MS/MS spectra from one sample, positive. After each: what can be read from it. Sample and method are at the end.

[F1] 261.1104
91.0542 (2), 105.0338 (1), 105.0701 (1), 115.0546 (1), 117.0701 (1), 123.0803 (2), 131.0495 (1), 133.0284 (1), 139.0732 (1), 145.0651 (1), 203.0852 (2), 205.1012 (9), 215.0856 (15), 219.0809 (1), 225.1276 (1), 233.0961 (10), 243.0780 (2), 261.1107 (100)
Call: Tentative composition C13H18NaO4+. Another ion of the same compound would help confirm this. It comes off at 3.8 min.

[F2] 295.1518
97.0649 (19, C6H9O+), 107.0855 (8, C8H11+), 109.1011 (8, C8H13+), 121.1011 (11, C9H13+), 123.0417 (24, C5H8NaO2+), 123.0804 (48), 125.0961 (9, C8H13O+), 137.0964 (8, C9H13O+), 159.1171 (8, C12H15+), 179.0678 (42, C8H12NaO3+), 195.0992 (33, C9H16NaO3+), 207.9884 (10), 231.0800 (15), 237.1099 (87, C11H18NaO4+ loss of C3H6O), 259.0765 (22), 271.8441 (8), 277.0858 (16), 295.1518 (100, C14H24NaO5+ (precursor))
Call: Likely formula C14H24O5 ([M+Na]+, ion C14H24NaO5+). (p = 0.71). It comes off at 3.6 min.

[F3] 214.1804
81.0701 (13, C6H9+), 83.0857 (2, C6H11+), 85.0650 (4, C5H9O+), 91.0542 (2, C7H7+), 95.0855 (2, C7H11+), 97.1011 (1, C7H13+), 107.0853 (1, C8H11+), 109.1012 (2, C8H13+), 123.1168 (5, C9H15+ loss of C3H9NO2), 131.9297 (3), 132.0444 (7), 133.1013 (4, C10H13+ loss of C2H11NO2), 149.9404 (10), 151.1118 (2, C10H15O+ loss of C2H9NO), 169.1219 (2, C10H17O2+ loss of C2H7N), 187.1331 (3), 196.1701 (1, C12H22NO+ loss of H2O), 214.1802 (100, C12H24NO2+ (precursor))
Call: Tentative composition C12H24NO2+. (p = 0.88). It comes off at 3.5 min.

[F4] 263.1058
91.0542 (10, C7H7+), 103.0543 (12, C8H7+), 105.0335 (9, C7H5O+), 105.0700 (7, C8H9+), 117.0701 (6, C9H9+), 119.0493 (10, C8H7O+), 123.0804 (20), 131.0492 (25, C9H7O+), 133.0282 (24, C8H5O2+), 135.0439 (7, C8H7O2+), 202.0777 (13, C16H10+•), 205.1222 (11), 217.1016 (75, C17H13+ loss of CH2O2), 226.0775 (6), 227.0861 (21, C18H11+ loss of 2 H2O), 235.1119 (7, C17H15O+ loss of CO), 245.0962 (100, C18H13O+ loss of H2O), 263.1062 (60, C18H15O2+ (precursor))
Call: Likely formula C18H14O2 ([M+H]+, ion C18H15O2+). (p = 0.84). It comes off at 3.5 min.

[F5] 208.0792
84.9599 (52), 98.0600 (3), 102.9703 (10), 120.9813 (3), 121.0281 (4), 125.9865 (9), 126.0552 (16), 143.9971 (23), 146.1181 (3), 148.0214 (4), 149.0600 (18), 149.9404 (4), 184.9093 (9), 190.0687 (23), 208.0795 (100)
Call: Tentative composition C11H14NOS+. Another ion of the same compound would help confirm this. It comes off at 3.4 min.

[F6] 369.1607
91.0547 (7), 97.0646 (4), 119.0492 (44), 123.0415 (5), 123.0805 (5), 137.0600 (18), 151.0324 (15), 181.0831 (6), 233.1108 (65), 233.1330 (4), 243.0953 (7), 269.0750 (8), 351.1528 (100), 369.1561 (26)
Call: Fragments with one fitting formula: 137.0600 C8H9O2+, 91.0547 C7H7+. Formula: undetermined. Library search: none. It comes off at 3.9 min.

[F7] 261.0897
81.0698 (3), 91.0539 (5, C7H7+), 95.0853 (3), 105.0330 (4, C7H5O+), 106.0859 (2), 115.0536 (4, C9H7+), 117.0702 (3), 123.0801 (3), 131.0489 (2, C9H7O+), 162.1273 (8), 179.0267 (3), 205.1016 (10, C16H13+ loss of C2O2), 215.0859 (32, C17H11+ loss of CH2O2), 233.0964 (20, C17H13O+ loss of CO), 243.0797 (16, C18H11O+ loss of H2O), 243.1370 (4), 244.0876 (6, C18H12O+•), 261.0896 (100, C18H13O2+ (precursor))
Call: Tentative composition C18H13O2+. (p = 0.63). It comes off at 3.8 min.

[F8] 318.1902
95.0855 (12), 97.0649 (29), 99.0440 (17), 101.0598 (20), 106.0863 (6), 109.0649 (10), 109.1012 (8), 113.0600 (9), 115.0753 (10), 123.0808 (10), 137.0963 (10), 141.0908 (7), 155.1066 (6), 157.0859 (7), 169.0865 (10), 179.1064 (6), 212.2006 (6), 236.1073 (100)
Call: Fragments with one fitting formula: 169.0865 C9H13O3+, 157.0859 C8H13O3+, 155.1066 C9H15O2+, 141.0908 C8H13O2+, 137.0963 C9H13O+, 115.0753 C6H11O2+, 113.0600 C6H9O2+, 109.1012 C8H13+, 109.0649 C7H9O+, 106.0863 C4H12NO2+, 101.0598 C5H9O2+, 99.0440 C5H7O2+, 97.0649 C6H9O+, 95.0855 C7H11+. Formula: undetermined. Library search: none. It comes off at 3.6 min.

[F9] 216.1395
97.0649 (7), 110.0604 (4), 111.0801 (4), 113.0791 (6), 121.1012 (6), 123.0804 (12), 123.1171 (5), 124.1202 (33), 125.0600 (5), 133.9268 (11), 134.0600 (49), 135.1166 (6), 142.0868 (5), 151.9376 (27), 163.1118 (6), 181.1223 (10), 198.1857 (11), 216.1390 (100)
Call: Likely formula C14H17NO ([M+H]+, ion C14H18NO+). It comes off at 3.4 min.

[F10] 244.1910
198.1853 (19, C12H24NO+ loss of CH2O2), 226.1804 (100, C13H24NO2+ loss of H2O)
Call: Tentatively 5-(dibutylamino)-5-oxopentanoic acid, CCCCN(CCCC)C(=O)CCCC(=O)O (C13H25NO3, [M+H]+). Likely class: Fatty Acyls. (p = 0.50). It comes off at 3.6 min.
Possible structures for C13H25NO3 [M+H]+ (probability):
  5-(dibutylamino)-5-oxopentanoic acid, CCCCN(CCCC)C(=O)CCCC(=O)O: 0.50
  5-[bis(2-methylpropyl)amino]-5-oxopentanoic acid, CC(C)CN(CC(C)C)C(=O)CCCC(=O)O: 0.05
  other: 0.45

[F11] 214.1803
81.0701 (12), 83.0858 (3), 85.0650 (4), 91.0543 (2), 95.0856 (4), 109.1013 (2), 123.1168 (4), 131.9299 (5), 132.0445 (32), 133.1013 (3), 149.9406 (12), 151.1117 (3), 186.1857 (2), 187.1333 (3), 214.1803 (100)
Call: Tentative composition C12H24NO2+. It comes off at 3.6 min.

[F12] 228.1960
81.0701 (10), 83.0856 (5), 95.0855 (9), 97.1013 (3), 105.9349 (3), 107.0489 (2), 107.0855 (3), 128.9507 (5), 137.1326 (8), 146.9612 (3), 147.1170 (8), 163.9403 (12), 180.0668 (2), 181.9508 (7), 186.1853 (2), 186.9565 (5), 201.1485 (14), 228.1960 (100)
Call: Tentative composition C13H26NO2+. It comes off at 3.6 min.

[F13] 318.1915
95.0856 (35, C7H11+), 97.0649 (100, C6H9O+), 99.0441 (64, C5H7O2+), 101.0598 (79, C5H9O2+), 104.0706 (13), 109.0649 (24, C7H9O+), 109.1014 (25, C8H13+), 113.0595 (23, C6H9O2+), 115.0754 (39, C6H11O2+), 121.1012 (13, C9H13+), 123.0806 (30), 137.0964 (29, C9H13O+), 155.1066 (33, C9H15O2+), 157.0862 (29, C8H13O3+), 165.0912 (12, C10H13O2+), 169.0866 (33, C9H13O3+), 179.1067 (21), 183.1012 (13, C10H15O3+)
Call: Likely formula C15H24O6 ([M+NH4]+, ion C15H28NO6+). (p = 0.86). It comes off at 3.5 min.
Possible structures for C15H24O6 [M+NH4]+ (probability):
  CC=COC1C(C2COC(C)(C)O2)OC2OC(C)(C)OC21: 0.11
  other: 0.89

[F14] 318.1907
95.0856 (33, C7H11+), 97.0648 (100, C6H9O+), 99.0442 (57, C5H7O2+), 99.0806 (20, C6H11O+), 101.0598 (84, C5H9O2+), 109.0648 (29, C7H9O+), 109.1016 (32, C8H13+), 111.0805 (18, C7H11O+), 113.0599 (31, C6H9O2+), 115.0754 (44, C6H11O2+), 123.0803 (46), 137.0962 (33, C9H13O+), 141.0911 (18, C8H13O2+), 147.0804 (18, C10H11O+), 155.1065 (22, C9H15O2+), 157.0862 (18, C8H13O3+), 169.0862 (33, C9H13O3+), 179.1070 (18)
Call: Likely formula C15H24O6 ([M+NH4]+, ion C15H28NO6+). (p = 0.85). It comes off at 3.3 min.
Possible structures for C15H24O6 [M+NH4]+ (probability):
  CC=COC1C(C2COC(C)(C)O2)OC2OC(C)(C)OC21: 0.11
  other: 0.89

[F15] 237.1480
95.0493 (5, C6H7O+), 109.0648 (5, C7H9O+), 123.0805 (10), 125.0710 (10), 131.0858 (5, C10H11+), 133.1010 (5, C10H13+), 135.0804 (5, C9H11O+), 137.0600 (5, C8H9O2+), 137.0960 (6, C9H13O+), 139.0754 (4, C8H11O2+ loss of C6H10O), 159.1170 (24, C12H15+ loss of C2H6O3), 163.0754 (6, C10H11O2+ loss of C4H10O), 177.1273 (9, C12H17O+ loss of C2H4O2), 179.0681 (6), 179.1069 (11, C11H15O2+ loss of C3H6O), 181.0858 (12, C10H13O3+ loss of C4H8), 219.1376 (13, C14H19O2+ loss of H2O), 237.1484 (100, C14H21O3+ (precursor))
Call: Likely formula C14H20O3 ([M+H]+, ion C14H21O3+). (p = 0.87). It comes off at 3.3 min.

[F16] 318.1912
85.0649 (19, C5H9O+), 95.0855 (37, C7H11+), 97.0649 (100, C6H9O+), 99.0440 (52, C5H7O2+), 99.0805 (22, C6H11O+), 101.0599 (85, C5H9O2+), 107.0857 (18, C8H11+), 109.0650 (36, C7H9O+), 109.1016 (36, C8H13+), 113.0597 (41, C6H9O2+), 115.0755 (38, C6H11O2+), 123.0803 (49), 127.0754 (18, C7H11O2+), 137.0961 (45, C9H13O+), 141.0909 (21, C8H13O2+), 155.1066 (23, C9H15O2+), 169.0861 (37, C9H13O3+), 179.1065 (20)
Call: Likely formula C15H24O6 ([M+NH4]+, ion C15H28NO6+). (p = 0.84). It comes off at 3.4 min.
Possible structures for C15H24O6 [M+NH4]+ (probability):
  CC=COC1C(C2COC(C)(C)O2)OC2OC(C)(C)OC21: 0.11
  other: 0.89

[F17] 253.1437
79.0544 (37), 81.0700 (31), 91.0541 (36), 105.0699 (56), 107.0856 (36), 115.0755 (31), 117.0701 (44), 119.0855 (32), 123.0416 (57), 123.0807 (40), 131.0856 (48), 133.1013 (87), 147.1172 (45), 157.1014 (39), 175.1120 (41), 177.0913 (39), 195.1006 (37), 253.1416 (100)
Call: Losses from the precursor: C6H10O4 to 107.0856. Fragments with one fitting formula: 147.1172 C11H15+, 133.1013 C10H13+, 131.0856 C10H11+, 119.0855 C9H11+, 117.0701 C9H9+, 115.0755 C6H11O2+, 107.0856 C8H11+, 105.0699 C8H9+, 91.0541 C7H7+, 81.0700 C6H9+, 79.0544 C6H7+. Commonly read as 91.0541 (benzyl or tropylium), though other structures fit. Formula: undetermined. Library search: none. It comes off at 3.3 min.

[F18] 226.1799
81.0701 (7, C6H9+), 83.0858 (5, C6H11+), 95.0854 (7, C7H11+), 99.0806 (10, C6H11O+), 100.1122 (21, C6H14N+), 109.1014 (7, C8H13+), 111.1170 (5, C8H15+), 114.0914 (5, C6H12NO+), 121.1012 (6, C9H13+), 127.0753 (29, C7H11O2+ loss of C6H13N), 135.1168 (7, C10H15+ loss of C3H9NO2), 142.1228 (7, C8H16NO+ loss of C5H8O), 149.1329 (6, C11H17+ loss of C2H7NO2), 150.1359 (12), 163.1109 (5, C11H15O+ loss of C2H9NO), 198.1853 (28, C12H24NO+ loss of CO), 208.1705 (8, C13H22NO+ loss of H2O), 226.1802 (100, C13H24NO2+ (precursor))
Call: Likely formula C13H23NO2 ([M+H]+, ion C13H24NO2+). (p = 0.84). It comes off at 3.6 min.

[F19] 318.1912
95.0854 (29, C7H11+), 97.0649 (100, C6H9O+), 99.0441 (73, C5H7O2+), 101.0598 (64, C5H9O2+), 109.0648 (25, C7H9O+), 109.1012 (19, C8H13+), 113.0598 (17, C6H9O2+), 115.0752 (45, C6H11O2+), 121.9894 (13), 123.0804 (38), 137.0959 (27, C9H13O+), 141.0907 (13, C8H13O2+), 155.1069 (27, C9H15O2+), 157.0859 (27, C8H13O3+), 165.0910 (18, C10H13O2+), 169.0860 (21, C9H13O3+), 179.1063 (13), 183.1019 (13, C10H15O3+)
Call: Likely formula C15H24O6 ([M+NH4]+, ion C15H28NO6+). (p = 0.87). It comes off at 3.2 min.
Possible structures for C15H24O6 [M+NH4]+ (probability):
  CC=COC1C(C2COC(C)(C)O2)OC2OC(C)(C)OC21: 0.11
  other: 0.89

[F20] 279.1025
115.0543 (17, C9H7+), 123.0804 (8), 131.0494 (17, C9H7O+), 133.0284 (9, C8H5O2+), 147.0915 (17), 149.0235 (21, C8H5O3+), 149.0599 (6, C9H9O2+), 197.1155 (12), 205.1016 (16, C16H13+ loss of C2H2O3), 215.0860 (54, C17H11+ loss of CH2O2 + H2O), 217.1013 (6, C17H13+ loss of CH2O3), 219.0804 (4, C16H11O+ loss of C2H4O2), 221.1148 (4), 233.0965 (59, C17H13O+ loss of CH2O2), 243.0807 (32, C18H11O+ loss of 2 H2O), 261.0912 (100, C18H13O2+ loss of H2O)
Call: Likely formula C18H14O3 ([M+H]+, ion C18H15O3+). (p = 0.86). It comes off at 3.5 min.

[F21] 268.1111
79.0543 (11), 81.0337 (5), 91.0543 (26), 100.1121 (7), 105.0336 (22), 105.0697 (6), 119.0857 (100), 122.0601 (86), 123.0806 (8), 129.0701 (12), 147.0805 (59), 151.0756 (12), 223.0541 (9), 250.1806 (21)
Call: Fragments with one fitting formula: 151.0756 C9H11O2+, 129.0701 C10H9+, 122.0601 C7H8NO+, 119.0857 C9H11+, 105.0697 C8H9+, 100.1121 C6H14N+, 91.0543 C7H7+, 79.0543 C6H7+. Commonly read as 91.0543 (benzyl or tropylium), though other structures fit. Tentative formulas, best first: C12H18N3O2S+ 0.10. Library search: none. It comes off at 3.2 min.

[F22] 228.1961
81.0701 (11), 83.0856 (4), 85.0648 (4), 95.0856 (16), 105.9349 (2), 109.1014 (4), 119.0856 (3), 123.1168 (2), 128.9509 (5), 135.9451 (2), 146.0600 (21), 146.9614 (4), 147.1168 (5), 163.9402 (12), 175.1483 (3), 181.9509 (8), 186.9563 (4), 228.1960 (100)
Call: Tentative composition C13H26NO2+. It comes off at 3.9 min.

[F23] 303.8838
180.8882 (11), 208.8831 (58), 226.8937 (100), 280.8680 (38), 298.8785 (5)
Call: Reads as inorganic or metal-containing ion. (p = 0.80). It comes off at 3.2 min.

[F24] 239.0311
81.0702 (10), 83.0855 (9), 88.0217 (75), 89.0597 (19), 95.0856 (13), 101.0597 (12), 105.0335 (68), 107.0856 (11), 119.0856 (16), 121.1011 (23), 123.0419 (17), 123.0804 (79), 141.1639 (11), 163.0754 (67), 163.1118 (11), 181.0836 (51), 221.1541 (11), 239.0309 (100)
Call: Fragments with one fitting formula: 101.0597 C5H9O2+, 89.0597 C4H9O2+, 83.0855 C6H11+, 81.0702 C6H9+. Commonly read as 89.0597 (polyethylene glycol unit), though other structures fit. Formula: undetermined. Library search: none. It comes off at 3.8 min.

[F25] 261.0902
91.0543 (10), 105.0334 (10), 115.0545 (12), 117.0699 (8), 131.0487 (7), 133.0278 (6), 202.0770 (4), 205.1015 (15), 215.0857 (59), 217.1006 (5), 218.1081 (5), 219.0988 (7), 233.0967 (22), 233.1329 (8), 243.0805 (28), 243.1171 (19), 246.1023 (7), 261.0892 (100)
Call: Losses from the precursor: H2O to 243.0805, CH2O2 to 215.0857. Fragments with one fitting formula: 117.0699 C9H9+, 115.0545 C9H7+, 91.0543 C7H7+. Commonly read as 91.0543 (benzyl or tropylium), though other structures fit. Formula: undetermined. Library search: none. It comes off at 3.5 min.

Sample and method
Organism or sample type: Marinobacter
Instrument: Q Exactive
Preparation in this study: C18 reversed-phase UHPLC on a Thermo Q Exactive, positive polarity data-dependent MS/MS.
Treatment: iron 3 mM
Title: Bacterial inhibitory zone exp 20190118
MassIVE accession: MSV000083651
